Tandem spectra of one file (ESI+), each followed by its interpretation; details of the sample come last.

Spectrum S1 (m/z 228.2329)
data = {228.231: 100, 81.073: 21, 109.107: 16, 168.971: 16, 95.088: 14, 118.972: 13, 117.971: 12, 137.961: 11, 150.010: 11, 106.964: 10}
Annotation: Tentative composition C14H30NO+. A better scan would help confirm this. Some main peaks are unassigned, so the spectrum may be mixed. Observed at 3.8 min.

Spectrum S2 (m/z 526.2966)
data = {184.075: 100, 86.097: (49, "C5H12N+"), 91.056: (34, "C7H7+"), 124.999: 30, 104.105: (29, "C5H14NO+"), 79.055: (26, "C6H7+"), 81.069: (25, "C6H9+"), 385.274: (21, "C25H37O3+ (C2H8NO4P lost)"), 524.378: 20, 109.100: (14, "C8H13+")}
Annotation: Tentative composition C27H45NO7P+. Observed at 4.0 min.

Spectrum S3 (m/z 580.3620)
data = {184.073: 100, 125.001: 49, 86.096: (35, "C5H12N+"), 104.106: (9, "C5H14NO+"), 98.983: (8, "H4O4P+"), 83.087: (7, "C6H11+"), 81.069: (6, "C6H9+"), 185.079: 6, 580.364: (4, "precursor"), 439.345: 4}
Annotation: Ion C28H55NO9P+, likely [M+H]+ of C28H54NO9P; structure open. Likely class: Glycerophospholipids. Observed at 3.9 min.

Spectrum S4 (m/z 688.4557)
data = {184.074: 100, 86.097: (29, "C5H12N+"), 125.000: 20, 185.078: 5}
Annotation: Tentative composition C36H67NO9P+. Likely class: Glycerophospholipids. Observed at 3.7 min.

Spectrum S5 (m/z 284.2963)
data = {284.297: (100, "precursor"), 242.251: (19, "C15H32NO+ (C3H6 lost)"), 88.075: (10, "C4H10NO+ (C14H28 lost)"), 97.064: (7, "C6H9O+ (C12H29N lost)"), 222.227: 7, 95.082: 6, 83.084: (6, "C6H11+"), 282.182: 6, 81.070: (6, "C6H9+"), 111.115: (6, "C8H15+ (C10H23NO lost)")}
Annotation: Ion C18H38NO+, likely [M+H]+ of C18H37NO; structure open. Observed at 4.0 min.
Structure candidates for C18H37NO [M+H]+, most likely first: N-propylpentadecanamide, CCCCCCCCCCCCCCC(=O)NCCC: 30% | N-ethylpalmitamide, CCCCCCCCCCCCCCCC(=O)NCC: 3% | none of these: 67%

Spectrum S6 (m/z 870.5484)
data = {184.074: 100, 86.097: (20, "C5H12N+"), 125.000: 13, 185.076: 5}
Annotation: Tentative composition C46H81NO12P+. Likely class: Glycerophospholipids. Observed at 3.8 min.
Structure candidates, most likely first: CCCCCC(O)C=CC1C(=O)CC(O)C1CCCCCCC(=O)OC(COC(=O)CCCCCCCCc1oc(CCC)c(C)c1C)COP(=O)(O)OCC[N+](C)(C)C as [M+H]+: 15% | CCCCCC(O)C=CC1C(=O)CC(O)C1CCCCCCC(=O)OCC(COP(=O)(O)OCC[N+](C)(C)C)OC(=O)CCCCCCCCc1oc(CCC)c(C)c1C as [M+H]+: 8% | CCC=CCC(C=CC1C2CC(OO2)C1CC=CCCCC(=O)OC(COC(=O)CCCCCCCC=CCCCCCCCC)COP(=O)([O-])OCC[N+](C)(C)C)OO as [M+H]+: 3% | none of these: 74%

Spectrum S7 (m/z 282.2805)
data = {282.283: 100, 81.069: (73, "C6H9+"), 83.086: (69, "C6H11+ (C12H25NO lost)"), 93.069: (63, "C7H9+ (C11H27NO lost)"), 114.094: 37, 91.054: (35, "C7H7+ (C11H29NO lost)"), 97.102: (34, "C7H13+ (C11H23NO lost)"), 265.251: (34, "C18H33O+ (NH3 lost)"), 83.048: (32, "C5H7O+ (C13H29N lost)"), 109.105: 30}
Annotation: Ion formula C18H36NO+; adduct and structure open. Observed at 3.8 min.

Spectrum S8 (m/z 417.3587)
data = {83.086: (100, "C6H11+"), 81.070: (38, "C6H9+"), 95.086: (32, "C7H11+"), 75.043: (31, "C3H7O2+"), 417.363: (26, "precursor"), 83.051: 23, 415.336: 22, 97.100: (21, "C7H13+"), 79.055: (20, "C6H7+"), 105.070: (19, "C8H9+")}
Annotation: Ion C24H49O5+, likely [M+H]+ of C24H48O5; structure open. A better scan would help confirm this. Observed at 3.8 min.
Structure candidates for C24H48O5 [M+H]+, most likely first: CCCCCCCCC=CCCCCCCCCOCC(O)COCC(O)CO: 42% | CCCCCCCCC=CCCCCCCCCOC(CO)COCC(O)CO: 4% | none of these: 54%

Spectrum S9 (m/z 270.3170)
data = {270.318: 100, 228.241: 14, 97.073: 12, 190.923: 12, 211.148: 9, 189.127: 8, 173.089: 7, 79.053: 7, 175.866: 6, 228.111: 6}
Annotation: Ion formula C18H40N+; adduct and structure open. A better scan would help confirm this. Observed at 4.0 min.

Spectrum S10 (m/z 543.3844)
data = {149.075: (100, "C5H13N2OS+"), 413.323: 62, 78.037: (48, "C2H8NS+"), 525.371: (40, "C29H53N2O4S+ (H2O lost)"), 81.070: (38, "C6H9+"), 102.038: (38, "C4H8NS+"), 132.049: (28, "C5H10NOS+"), 336.292: (26, "C21H38NO2+"), 95.087: (25, "C7H11+"), 142.086: (22, "C7H12NO2+")}
Annotation: Tentative composition C29H55N2O5S+. Observed at 3.9 min.

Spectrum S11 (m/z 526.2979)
data = {184.074: 100, 104.108: (31, "C5H14NO+"), 124.999: 30, 86.096: (22, "C5H12N+"), 98.984: (20, "H4O4P+"), 119.086: (20, "C9H11+"), 91.056: (20, "C7H7+"), 93.069: (19, "C7H9+"), 185.077: 15, 79.055: (13, "C6H7+")}
Annotation: Tentative composition C27H45NO7P+. Observed at 4.0 min.

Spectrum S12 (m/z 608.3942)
data = {184.074: 100, 125.000: 28, 86.096: (28, "C5H12N+"), 185.077: 7, 126.005: 4, 104.109: 4}
Annotation: A weak lead: PC 22:1;O, C30H58NO9P, [M+H]+. Observed at 4.0 min.

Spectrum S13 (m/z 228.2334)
data = {228.234: (100, "precursor"), 84.080: (18, "C5H10N+ (C9H20O lost)"), 210.223: (11, "C14H28N+ (H2O lost)"), 81.068: (6, "C6H9+ (C8H21NO lost)"), 149.945: 4, 109.065: 3, 82.073: 3, 97.101: (3, "C7H13+ (C7H17NO lost)"), 121.966: 3, 79.055: (3, "C6H7+ (C8H23NO lost)")}
Annotation: Tentative composition C14H30NO+. Observed at 3.8 min.

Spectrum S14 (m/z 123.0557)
data = {80.049: (100, "C5H6N+ (HNCO lost)"), 123.056: (83, "precursor"), 96.044: (23, "C5H6NO+ (HCN lost)"), 81.047: 9, 108.079: 5}
Annotation: Ion C6H7N2O+, likely [M+H]+ of C6H6N2O; structure open. A better scan would help confirm this. Observed at 3.8 min.
Structure candidates for C6H6N2O [M+H]+, most likely first: Nicotinamide, NC(=O)c1cccnc1: 30% | Isonicotinamide, NC(=O)c1ccncc1: 26% | none of these: 44%

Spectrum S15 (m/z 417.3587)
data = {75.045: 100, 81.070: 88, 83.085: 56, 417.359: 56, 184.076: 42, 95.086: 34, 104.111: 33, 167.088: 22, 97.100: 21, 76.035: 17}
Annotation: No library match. No formula scored well. Small ions: 97.100 C7H13+, 83.085 C6H11+, 75.045 C3H7O2+. Observed at 3.8 min.

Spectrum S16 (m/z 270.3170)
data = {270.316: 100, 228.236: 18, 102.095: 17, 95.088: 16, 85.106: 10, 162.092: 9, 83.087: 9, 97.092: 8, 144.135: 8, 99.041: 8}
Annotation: Tentative composition C18H40N+. A better scan would help confirm this. Observed at 3.9 min.

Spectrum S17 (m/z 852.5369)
data = {184.074: 100, 86.096: (18, "C5H12N+"), 124.999: 15, 439.339: 13, 185.077: 5, 440.344: 3}
Annotation: Tentative composition C46H79NO11P+. Likely class: Glycerophospholipids. A better scan would help confirm this. Observed at 3.8 min.

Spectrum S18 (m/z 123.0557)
data = {123.056: (100, "precursor"), 80.048: (67, "C5H6N+ (HNCO lost)"), 97.052: 13, 96.043: (9, "C5H6NO+ (HCN lost)")}
Annotation: [M+H]+ of C6H6N2O; a weak lead is Nicotinamide, NC(=O)c1cccnc1 or something close to it. Likely class: Pyridines and derivatives. Observed at 3.9 min.
Structure candidates for C6H6N2O [M+H]+, most likely first: Nicotinamide, NC(=O)c1cccnc1: 43% | Isonicotinamide, NC(=O)c1ccncc1: 4% | none of these: 53%

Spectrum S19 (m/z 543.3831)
data = {149.075: (100, "C5H13N2OS+"), 78.037: (91, "C2H8NS+"), 132.048: (59, "C5H10NOS+"), 336.291: (55, "C21H38NO2+"), 525.369: (43, "C29H53N2O4S+ (H2O lost)"), 102.039: (40, "C4H8NS+"), 265.253: (32, "C18H33O+"), 142.086: (29, "C7H12NO2+"), 413.320: 28, 131.064: (25, "C5H11N2S+")}
Annotation: Ion C29H55N2O5S+, likely [M+H]+ of C29H54N2O5S; structure open. Observed at 3.9 min.
Structure candidates for C29H54N2O5S [M+H]+, most likely first: CCCCCCCCC=CCCCCCCCC(=O)SCCNC(=O)CCNC(=O)C(O)C(C)(C)CO (in silico): 11% | none of these: 89%

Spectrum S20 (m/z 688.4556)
data = {184.074: 100, 86.096: (27, "C5H12N+"), 125.000: 23, 185.078: 7}
Annotation: Tentative composition C36H67NO9P+. Likely class: Glycerophospholipids. Observed at 3.7 min.

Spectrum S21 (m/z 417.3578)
data = {83.085: (100, "C6H11+"), 75.044: (68, "C3H7O2+"), 81.068: (62, "C6H9+"), 95.086: (52, "C7H11+"), 97.103: 32, 131.071: (22, "C6H11O3+"), 87.045: (20, "C4H7O2+"), 85.099: 17, 93.065: 15, 83.046: 14}
Annotation: Ion C24H49O5+, likely [M+H]+ of C24H48O5; structure open. Likely class: Glycerolipids. Observed at 3.7 min.
Structure candidates for C24H48O5 [M+H]+, most likely first: CCCCCCCCC=CCCCCCCCCOCC(O)COCC(O)CO: 52% | CCCCCCCCC=CCCCCCCCCOC(CO)COCC(O)CO: 5% | none of these: 43%

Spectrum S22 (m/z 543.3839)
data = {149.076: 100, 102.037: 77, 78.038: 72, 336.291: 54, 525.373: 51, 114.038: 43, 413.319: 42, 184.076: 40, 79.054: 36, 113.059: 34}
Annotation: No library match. Candidate ion formulas, none certain: C29H55N2O5S+, score 0.40. Mass differences fit H2O to 525.373. Observed at 3.9 min.

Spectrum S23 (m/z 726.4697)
data = {184.074: 100, 86.096: (30, "C5H12N+"), 125.000: 25, 185.077: 8, 81.070: 4}
Annotation: Tentative composition C39H69NO9P+. Another ion of the same compound would help confirm this. Observed at 3.8 min.

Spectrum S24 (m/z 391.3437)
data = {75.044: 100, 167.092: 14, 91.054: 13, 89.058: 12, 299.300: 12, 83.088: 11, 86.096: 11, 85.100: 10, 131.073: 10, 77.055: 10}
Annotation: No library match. No formula scored well. Small ions: 86.096 C5H12N+, 85.100 C6H13+, 75.044 C3H7O2+. Observed at 3.7 min.

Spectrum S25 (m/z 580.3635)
data = {184.074: 100, 125.001: 35, 86.096: (24, "C5H12N+"), 95.086: (8, "C7H11+"), 98.985: (7, "H4O4P+"), 89.060: (6, "C4H9O2+"), 104.106: (6, "C5H14NO+"), 185.072: 5, 97.100: 4, 578.518: 4}
Annotation: Ion C28H55NO9P+, likely [M+H]+ of C28H54NO9P; structure open. Likely class: Glycerophospholipids. A better scan would help confirm this. Observed at 3.7 min.

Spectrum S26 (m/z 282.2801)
data = {81.070: (100, "C6H9+"), 97.101: (66, "C7H13+ (C11H23NO lost)"), 83.087: (45, "C6H11+ (C12H25NO lost)"), 91.056: (37, "C7H7+ (C11H29NO lost)"), 133.101: (31, "C10H13+ (C8H23NO lost)"), 111.081: (31, "C7H11O+ (C11H25N lost)"), 93.068: (27, "C7H9+ (C11H27NO lost)"), 82.073: 26, 109.103: (24, "C8H13+ (C10H23NO lost)"), 95.085: (20, "C7H11+ (C11H25NO lost)")}
Annotation: Tentative composition C18H36NO+. Observed at 3.9 min.

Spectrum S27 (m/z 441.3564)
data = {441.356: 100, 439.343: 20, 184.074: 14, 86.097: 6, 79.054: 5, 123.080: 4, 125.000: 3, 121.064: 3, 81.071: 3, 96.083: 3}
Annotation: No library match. No formula scored well. Small ions: 86.097 C5H12N+, 81.071 C6H9+. Observed at 4.1 min.

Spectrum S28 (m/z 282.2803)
data = {81.069: (100, "C6H9+"), 83.086: (100, "C6H11+ (C12H25NO lost)"), 93.070: (71, "C7H9+ (C11H27NO lost)"), 95.085: (66, "C7H11+ (C11H25NO lost)"), 97.102: (65, "C7H13+ (C11H23NO lost)"), 79.054: (56, "C6H7+"), 100.077: (55, "C5H10NO+ (C13H26 lost)"), 265.256: (47, "C18H33O+ (NH3 lost)"), 109.103: 37, 135.119: 37}
Annotation: Tentative composition C18H36NO+. Observed at 3.8 min.

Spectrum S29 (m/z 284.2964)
data = {284.294: (100, "precursor"), 242.250: (40, "C15H32NO+ (C3H6 lost)"), 83.085: (13, "C6H11+"), 102.088: 10, 97.099: 9, 243.262: 8, 93.072: (7, "C7H9+ (C11H29NO lost)"), 116.109: (7, "C6H14NO+ (C12H24 lost)"), 223.195: 6, 135.115: (6, "C10H15+ (C8H23NO lost)")}
Annotation: Tentative composition C18H38NO+. Observed at 4.0 min.
Structure candidates for C18H37NO [M+H]+, most likely first: N-propylpentadecanamide, CCCCCCCCCCCCCCC(=O)NCCC: 11% | none of these: 89%

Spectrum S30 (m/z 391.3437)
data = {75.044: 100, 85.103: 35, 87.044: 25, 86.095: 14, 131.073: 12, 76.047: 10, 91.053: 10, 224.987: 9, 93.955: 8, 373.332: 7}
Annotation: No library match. Candidate ion formulas, none certain: C23H43N4O+, score 0.12. Small ions: 87.044 C4H7O2+, 86.095 C5H12N+, 85.103 C6H13+, 75.044 C3H7O2+. Observed at 3.7 min.

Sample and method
Instrument: maXis
Run type: pooled QC
Data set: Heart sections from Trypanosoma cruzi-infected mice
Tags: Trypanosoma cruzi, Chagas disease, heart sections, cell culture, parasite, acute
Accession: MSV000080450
